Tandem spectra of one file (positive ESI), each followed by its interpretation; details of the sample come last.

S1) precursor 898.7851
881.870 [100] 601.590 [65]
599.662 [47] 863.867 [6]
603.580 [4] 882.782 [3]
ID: Tentative composition C57H104NO6+. A better scan would help confirm this. Observed at 27.3 min.

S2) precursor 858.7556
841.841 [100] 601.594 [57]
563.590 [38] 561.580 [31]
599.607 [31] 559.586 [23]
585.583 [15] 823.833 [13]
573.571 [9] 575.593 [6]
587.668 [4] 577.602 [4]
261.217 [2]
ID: Tentative composition C54H100NO6+. Observed at 27.1 min.

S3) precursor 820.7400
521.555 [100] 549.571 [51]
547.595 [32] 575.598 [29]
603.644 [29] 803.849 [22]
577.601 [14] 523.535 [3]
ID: Tentative composition C51H98NO6+. A better scan would help confirm this. Observed at 27.1 min.

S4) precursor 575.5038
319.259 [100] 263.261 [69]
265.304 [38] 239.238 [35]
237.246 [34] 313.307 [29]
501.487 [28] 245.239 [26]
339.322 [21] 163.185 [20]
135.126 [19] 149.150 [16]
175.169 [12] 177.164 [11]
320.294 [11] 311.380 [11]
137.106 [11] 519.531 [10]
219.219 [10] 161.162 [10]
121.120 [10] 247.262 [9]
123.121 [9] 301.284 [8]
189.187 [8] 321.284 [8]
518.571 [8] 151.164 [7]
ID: Tentative composition C37H67O4+. Observed at 27.2 min.

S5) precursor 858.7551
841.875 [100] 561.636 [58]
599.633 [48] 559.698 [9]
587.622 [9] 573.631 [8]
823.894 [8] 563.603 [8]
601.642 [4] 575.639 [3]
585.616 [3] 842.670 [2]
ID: Tentative composition C54H100NO6+. Observed at 27.0 min.

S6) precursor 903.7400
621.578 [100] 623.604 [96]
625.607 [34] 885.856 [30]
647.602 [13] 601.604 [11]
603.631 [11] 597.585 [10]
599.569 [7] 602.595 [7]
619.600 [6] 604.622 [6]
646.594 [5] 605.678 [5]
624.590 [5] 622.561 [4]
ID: Tentative composition C57H100NaO6+. A better scan would help confirm this. Observed at 27.4 min.

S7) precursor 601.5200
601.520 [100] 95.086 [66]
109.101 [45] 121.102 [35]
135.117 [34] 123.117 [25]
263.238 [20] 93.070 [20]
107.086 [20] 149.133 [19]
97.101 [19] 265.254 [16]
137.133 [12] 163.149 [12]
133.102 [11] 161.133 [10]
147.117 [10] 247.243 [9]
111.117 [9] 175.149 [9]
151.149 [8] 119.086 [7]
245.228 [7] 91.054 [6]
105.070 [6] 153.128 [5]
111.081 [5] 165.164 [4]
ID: Ion C39H69O4+, likely [M+H-H2O]+ of C39H70O5; structure open. Estimated probability 0.84. Observed at 27.4 min.
Peaks:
  91.054 C7H7+
  93.070 C7H9+
  95.086 C7H11+
  97.101 C7H13+
  105.070 C8H9+
  107.086 C8H11+
  109.101 C8H13+
  111.081 C7H11O+
  111.117 C8H15+
  119.086 C9H11+
  121.102 C9H13+
  123.117 C9H15+
  133.102 C10H13+
  135.117 C10H15+
  137.133 C10H17+
  147.117 C11H15+
  149.133 C11H17+
  151.149 C11H19+
  153.128 C10H17O+
  161.133 C12H17+
  163.149 C12H19+
  165.164 C12H21+
  175.149 C13H19+
  245.228 C18H29+
  247.243 C18H31+
  263.238 C18H31O+
  265.254 C18H33O+
  601.520 C39H69O4+ precursor

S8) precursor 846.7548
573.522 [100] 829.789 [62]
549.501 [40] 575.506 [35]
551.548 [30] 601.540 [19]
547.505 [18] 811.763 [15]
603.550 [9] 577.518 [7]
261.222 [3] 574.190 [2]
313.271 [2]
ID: Ion formula C53H100NO6+; adduct and structure open. Observed at 27.3 min.

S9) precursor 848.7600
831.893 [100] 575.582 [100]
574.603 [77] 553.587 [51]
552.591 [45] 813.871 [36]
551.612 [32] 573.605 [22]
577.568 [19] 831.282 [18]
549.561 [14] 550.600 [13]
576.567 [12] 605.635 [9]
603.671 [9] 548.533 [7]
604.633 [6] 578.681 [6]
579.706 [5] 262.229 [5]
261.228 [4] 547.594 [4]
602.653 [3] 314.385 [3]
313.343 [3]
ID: Tentative composition C53H100NO6+. What was isolated is the M+2 isotope of that ion. Observed at 27.4 min.

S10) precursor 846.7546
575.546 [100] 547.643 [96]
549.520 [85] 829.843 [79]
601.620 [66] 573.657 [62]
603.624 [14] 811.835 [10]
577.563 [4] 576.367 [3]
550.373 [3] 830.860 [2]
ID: Ion formula C53H100NO6+; adduct and structure open. A better scan would help confirm this. Observed at 27.2 min.

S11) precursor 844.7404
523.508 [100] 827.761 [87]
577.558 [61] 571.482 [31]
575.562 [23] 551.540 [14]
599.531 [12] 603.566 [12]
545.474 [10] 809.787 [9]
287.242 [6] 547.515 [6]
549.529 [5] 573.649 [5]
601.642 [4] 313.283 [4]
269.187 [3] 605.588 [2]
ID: Tentative composition C53H98NO6+. Estimated probability 0.70. Observed at 27.1 min.
Peaks:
  523.508 C34H67O3+
  551.540 C36H71O3+
  577.558 C38H73O3+
  599.531 C39H69NO3+•

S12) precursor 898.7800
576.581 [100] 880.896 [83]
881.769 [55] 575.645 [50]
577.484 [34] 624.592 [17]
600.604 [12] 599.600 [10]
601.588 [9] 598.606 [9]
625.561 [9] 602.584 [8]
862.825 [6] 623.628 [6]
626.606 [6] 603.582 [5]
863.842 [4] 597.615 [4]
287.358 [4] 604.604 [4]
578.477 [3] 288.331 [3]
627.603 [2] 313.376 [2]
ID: Tentative composition C57H102NO6+. What was isolated is the M+2 isotope of that ion. Observed at 27.1 min.

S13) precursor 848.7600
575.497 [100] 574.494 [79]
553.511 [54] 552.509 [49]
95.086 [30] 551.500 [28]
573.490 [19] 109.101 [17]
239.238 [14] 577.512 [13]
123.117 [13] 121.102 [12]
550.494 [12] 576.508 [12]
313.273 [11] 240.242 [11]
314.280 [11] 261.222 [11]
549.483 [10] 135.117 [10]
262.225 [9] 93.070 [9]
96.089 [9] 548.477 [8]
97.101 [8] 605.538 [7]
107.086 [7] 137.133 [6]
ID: Ion formula C53H100NO6+; adduct and structure open. What was isolated is the M+2 isotope of that ion. Observed at 27.4 min.

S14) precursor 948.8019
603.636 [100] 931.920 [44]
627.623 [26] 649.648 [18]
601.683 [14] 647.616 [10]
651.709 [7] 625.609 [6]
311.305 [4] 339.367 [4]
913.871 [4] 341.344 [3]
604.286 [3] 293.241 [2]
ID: Tentative composition C61H106NO6+. A better scan would help confirm this. Estimated probability 0.78. Observed at 27.5 min.
Peaks:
  647.616 C46H79O+
  649.648 C43H85O3+

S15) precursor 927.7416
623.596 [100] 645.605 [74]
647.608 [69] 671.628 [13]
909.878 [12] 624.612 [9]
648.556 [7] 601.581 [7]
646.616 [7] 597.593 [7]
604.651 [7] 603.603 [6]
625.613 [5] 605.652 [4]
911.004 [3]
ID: Ion C59H100NaO6+, likely [M+Na]+ of C59H100O6; structure open. Class: Glycerolipids. A better scan would help confirm this. Estimated probability 0.90. Observed at 27.2 min.
Peaks:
  597.593 C40H78NaO+
  623.596 C40H79O4+
  625.613 C40H81O4+
  645.605 C39H81O6+
  647.608 C44H80NaO+

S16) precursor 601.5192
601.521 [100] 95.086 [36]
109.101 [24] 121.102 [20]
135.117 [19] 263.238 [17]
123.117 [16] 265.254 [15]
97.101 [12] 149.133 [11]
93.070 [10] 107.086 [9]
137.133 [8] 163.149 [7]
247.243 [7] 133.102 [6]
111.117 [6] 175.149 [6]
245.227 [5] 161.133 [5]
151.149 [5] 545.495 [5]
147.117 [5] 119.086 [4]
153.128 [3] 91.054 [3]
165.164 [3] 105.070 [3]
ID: Ion C39H69O4+, likely [M+H-H2O]+ of C39H70O5; structure open. Estimated probability 0.85. Observed at 27.2 min.
Peaks:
  91.054 C7H7+
  93.070 C7H9+
  95.086 C7H11+
  97.101 C7H13+
  105.070 C8H9+
  107.086 C8H11+
  109.101 C8H13+
  111.117 C8H15+
  119.086 C9H11+
  121.102 C9H13+
  123.117 C9H15+
  133.102 C10H13+
  135.117 C10H15+
  137.133 C10H17+
  147.117 C11H15+
  149.133 C11H17+
  151.149 C11H19+
  153.128 C10H17O+
  161.133 C12H17+
  163.149 C12H19+
  165.164 C12H21+
  175.149 C13H19+
  245.227 C18H29+
  247.243 C18H31+
  263.238 C18H31O+
  265.254 C18H33O+
  545.495 C36H65O3+ loss of C3H4O
  601.521 C39H69O4+ precursor

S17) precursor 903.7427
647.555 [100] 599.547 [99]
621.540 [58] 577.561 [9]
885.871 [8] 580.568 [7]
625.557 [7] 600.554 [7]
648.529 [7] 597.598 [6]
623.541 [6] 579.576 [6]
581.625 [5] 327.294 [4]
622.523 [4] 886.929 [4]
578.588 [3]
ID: Ion formula C57H100NaO6+; adduct and structure open. A better scan would help confirm this. Observed at 27.6 min.

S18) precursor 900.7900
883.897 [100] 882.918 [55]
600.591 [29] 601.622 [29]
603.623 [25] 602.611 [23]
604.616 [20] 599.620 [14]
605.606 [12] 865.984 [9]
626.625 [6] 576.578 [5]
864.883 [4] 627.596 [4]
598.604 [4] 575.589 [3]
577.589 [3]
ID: Tentative composition C57H104NO6+. What was isolated is the M+2 isotope of that ion. Observed at 27.4 min.

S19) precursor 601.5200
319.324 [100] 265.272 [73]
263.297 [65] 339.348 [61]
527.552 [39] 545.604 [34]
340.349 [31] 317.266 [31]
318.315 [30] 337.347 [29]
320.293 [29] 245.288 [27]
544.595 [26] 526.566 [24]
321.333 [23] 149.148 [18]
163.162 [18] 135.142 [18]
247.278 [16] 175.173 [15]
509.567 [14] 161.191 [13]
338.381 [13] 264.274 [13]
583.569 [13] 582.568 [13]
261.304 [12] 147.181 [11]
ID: Tentative composition C39H69O4+. A better scan would help confirm this. Observed at 27.4 min.

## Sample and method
Source: Homo sapiens
Acquired on: LTQ Velos ETD
This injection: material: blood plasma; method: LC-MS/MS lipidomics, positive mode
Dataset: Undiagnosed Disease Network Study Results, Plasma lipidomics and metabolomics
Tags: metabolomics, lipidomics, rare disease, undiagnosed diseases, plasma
